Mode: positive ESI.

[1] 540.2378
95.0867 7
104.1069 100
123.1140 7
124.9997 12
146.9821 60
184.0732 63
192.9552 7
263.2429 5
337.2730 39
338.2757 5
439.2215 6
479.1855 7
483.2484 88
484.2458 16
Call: Unassigned. Eluted at 7.4 min.

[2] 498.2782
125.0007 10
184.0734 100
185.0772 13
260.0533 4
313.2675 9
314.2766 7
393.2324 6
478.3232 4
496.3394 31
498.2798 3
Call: A weak lead: LPS 16:0, C22H44NO9P, [M+H]+. Eluted at 7.5 min.

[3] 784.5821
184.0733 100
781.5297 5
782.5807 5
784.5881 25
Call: Ion C44H83NO8P+, likely [M+H]+ of C44H82NO8P; structure open. Likely class: Glycerophospholipids. Eluted at 8.3 min.

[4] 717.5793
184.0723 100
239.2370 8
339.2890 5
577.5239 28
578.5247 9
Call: Tentative formulas, best first: C41H82O7P+ (100% of fragment height). Eluted at 9.0 min.

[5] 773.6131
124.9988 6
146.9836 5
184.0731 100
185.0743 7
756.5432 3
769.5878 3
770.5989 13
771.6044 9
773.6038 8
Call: A weak lead: SM 38:2;O3, C43H85N2O7P, [M+H]+. A better scan would help confirm this. Eluted at 10.9 min.

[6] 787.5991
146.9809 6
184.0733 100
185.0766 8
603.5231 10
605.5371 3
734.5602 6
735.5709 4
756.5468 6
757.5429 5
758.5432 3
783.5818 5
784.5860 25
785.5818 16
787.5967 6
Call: Ion formula probably C44H85NO8P+. The selected precursor is its M+1 isotope peak. Eluted at 11.0 min.

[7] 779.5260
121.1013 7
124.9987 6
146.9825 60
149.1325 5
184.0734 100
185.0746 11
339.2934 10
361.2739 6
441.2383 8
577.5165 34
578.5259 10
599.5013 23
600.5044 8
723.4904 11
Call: No confident match or formula. Eluted at 11.8 min.

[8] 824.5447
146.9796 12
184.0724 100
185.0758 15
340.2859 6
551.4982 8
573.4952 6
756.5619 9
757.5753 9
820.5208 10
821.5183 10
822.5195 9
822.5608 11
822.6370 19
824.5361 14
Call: Ion formula probably C45H79NO10P+. Eluted at 11.9 min.

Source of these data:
Sample origin: Homo sapiens
MS platform: maXis
Preparation in this study: Tissue sections extracted with ethyl acetate:methanol:water 2:2:1 (1 ml/g), dried, analysed by LC-MS/MS on a maXis high-resolution QTOF.
Extract: ethyl acetate:methanol:water 2:2:1
Clinical group: cystic fibrosis
Material: lung tissue
Title: Cystic Fibrosis Human lung tissue
